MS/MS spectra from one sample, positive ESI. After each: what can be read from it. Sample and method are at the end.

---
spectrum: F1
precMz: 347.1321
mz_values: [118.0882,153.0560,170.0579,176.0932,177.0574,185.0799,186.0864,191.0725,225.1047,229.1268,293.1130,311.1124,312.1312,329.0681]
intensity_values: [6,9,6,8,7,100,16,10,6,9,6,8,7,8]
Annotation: Best ion formula, uncertain: C15H23O9+. RT 2.1 min.
Peak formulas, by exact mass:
- m/z 311.1124 C15H19O7+
- m/z 185.0799 C9H13O4+

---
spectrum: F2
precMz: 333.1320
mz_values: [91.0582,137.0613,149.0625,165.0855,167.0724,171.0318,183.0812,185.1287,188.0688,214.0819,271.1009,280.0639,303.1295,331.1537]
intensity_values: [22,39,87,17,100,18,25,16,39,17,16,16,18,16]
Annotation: Best ion formula, uncertain: C18H21O6+. A better scan would help confirm this. Much of the strong signal is not assigned to this ion. RT 2.1 min.

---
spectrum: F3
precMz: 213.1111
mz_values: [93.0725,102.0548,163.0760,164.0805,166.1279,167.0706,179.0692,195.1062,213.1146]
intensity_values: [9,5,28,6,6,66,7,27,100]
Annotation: Losses from the precursor: C2H6O to 167.0706. No formula scored well. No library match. RT 2.2 min.

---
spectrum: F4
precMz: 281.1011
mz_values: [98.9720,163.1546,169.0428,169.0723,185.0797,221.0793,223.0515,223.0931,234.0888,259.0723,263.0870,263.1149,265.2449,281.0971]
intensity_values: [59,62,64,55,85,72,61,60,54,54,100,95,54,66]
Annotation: Losses from the precursor: C2H4O2 to 221.0793. No formula scored well. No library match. RT 2.3 min.

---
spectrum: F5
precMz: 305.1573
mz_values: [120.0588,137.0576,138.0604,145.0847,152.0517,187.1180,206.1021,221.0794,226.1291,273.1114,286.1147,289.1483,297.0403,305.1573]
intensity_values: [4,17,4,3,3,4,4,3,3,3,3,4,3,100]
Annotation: Composition C12H26NaO7+; not identified further. This ion alone may not settle the call. RT 2.1 min.

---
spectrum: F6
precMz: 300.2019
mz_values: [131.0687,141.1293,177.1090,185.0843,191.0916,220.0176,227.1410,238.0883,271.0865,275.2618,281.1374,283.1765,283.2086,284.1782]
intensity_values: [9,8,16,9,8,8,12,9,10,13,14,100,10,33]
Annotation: Best ion formula, uncertain: C12H30NO7+. This ion alone may not settle the call. RT 2.1 min.
Peak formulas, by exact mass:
- m/z 283.1765 C12H27O7+
- m/z 131.0687 C6H11O3+

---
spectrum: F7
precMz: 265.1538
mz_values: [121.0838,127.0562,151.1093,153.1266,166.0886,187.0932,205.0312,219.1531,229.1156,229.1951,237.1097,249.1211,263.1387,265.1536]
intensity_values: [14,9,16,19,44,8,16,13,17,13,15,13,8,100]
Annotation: Best ion formula, uncertain: C14H21N2O3+. A better scan would help confirm this. RT 2.2 min.

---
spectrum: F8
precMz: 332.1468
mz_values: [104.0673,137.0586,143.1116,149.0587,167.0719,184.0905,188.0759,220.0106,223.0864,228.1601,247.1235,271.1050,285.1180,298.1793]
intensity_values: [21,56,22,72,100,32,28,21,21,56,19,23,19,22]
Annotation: Best ion formula, uncertain: C18H22NO5+. A better scan would help confirm this. Much of the strong signal is not assigned to this ion. RT 2.2 min.

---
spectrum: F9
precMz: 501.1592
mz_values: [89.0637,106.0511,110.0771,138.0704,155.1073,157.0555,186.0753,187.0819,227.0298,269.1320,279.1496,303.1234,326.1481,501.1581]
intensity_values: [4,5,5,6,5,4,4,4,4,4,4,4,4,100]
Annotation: Best ion formula, uncertain: C20H30NaO13+. A better scan would help confirm this. RT 2.2 min.

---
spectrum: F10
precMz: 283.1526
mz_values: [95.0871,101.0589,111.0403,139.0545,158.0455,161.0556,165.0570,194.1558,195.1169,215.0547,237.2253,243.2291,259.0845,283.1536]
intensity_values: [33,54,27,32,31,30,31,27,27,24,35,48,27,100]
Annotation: Best ion formula, uncertain: C15H23O5+. A better scan would help confirm this. Much of the strong signal is not assigned to this ion. RT 2.1 min.

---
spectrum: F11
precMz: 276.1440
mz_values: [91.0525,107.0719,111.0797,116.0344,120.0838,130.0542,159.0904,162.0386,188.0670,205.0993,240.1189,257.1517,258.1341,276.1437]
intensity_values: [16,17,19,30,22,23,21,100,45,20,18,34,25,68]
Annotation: Losses from the precursor: H2O to 258.1341. Low-mass fragments fit 116.0344 C4H6NO3+. No formula scored well. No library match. RT 1.9 min.

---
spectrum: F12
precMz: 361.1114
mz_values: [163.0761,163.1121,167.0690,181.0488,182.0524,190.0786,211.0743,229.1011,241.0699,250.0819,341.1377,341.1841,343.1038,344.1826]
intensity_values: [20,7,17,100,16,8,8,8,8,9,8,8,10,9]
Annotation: Best ion formula, uncertain: C15H21O10+. RT 2.2 min.
Peak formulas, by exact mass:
- m/z 343.1038 C15H19O9+
- m/z 241.0699 C11H13O6+
- m/z 211.0743 C14H11O2+
- m/z 181.0488 C9H9O4+
- m/z 167.0690 C9H11O3+
- m/z 163.1121 C11H15O+
- m/z 163.0761 C10H11O2+

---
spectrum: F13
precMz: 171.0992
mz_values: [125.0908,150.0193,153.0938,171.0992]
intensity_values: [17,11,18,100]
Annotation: Best ion formula, uncertain: C7H16NaO3+. A better scan would help confirm this. RT 1.9 min.

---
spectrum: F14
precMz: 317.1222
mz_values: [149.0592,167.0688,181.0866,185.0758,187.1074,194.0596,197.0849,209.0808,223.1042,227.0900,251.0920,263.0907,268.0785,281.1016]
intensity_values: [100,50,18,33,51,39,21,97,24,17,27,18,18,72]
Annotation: Best ion formula, uncertain: C14H21O8+. RT 2.2 min.

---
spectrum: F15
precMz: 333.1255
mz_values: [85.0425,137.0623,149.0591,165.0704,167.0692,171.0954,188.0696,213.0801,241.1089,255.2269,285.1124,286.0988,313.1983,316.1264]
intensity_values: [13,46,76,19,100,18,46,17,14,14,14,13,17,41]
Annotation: Best ion formula, uncertain: C17H21N2O3S+. RT 2.1 min.
Peak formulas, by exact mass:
- m/z 188.0696 C11H10NO2+
- m/z 171.0954 C8H15N2S+
- m/z 167.0692 C9H11O3+
- m/z 165.0704 C13H9+
- m/z 149.0591 C9H9O2+
- m/z 137.0623 C5H13O2S+

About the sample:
Sample origin: Homo sapiens
Acquired on: maXis
Preparation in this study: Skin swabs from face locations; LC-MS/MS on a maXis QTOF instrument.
Run details: material: facial skin swab; treatment: Colgate facial cleanser; time: day 1, 24 hours after first use
Study: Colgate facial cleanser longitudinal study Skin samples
Tags: Facial cleanser, skin, temporal
Accession: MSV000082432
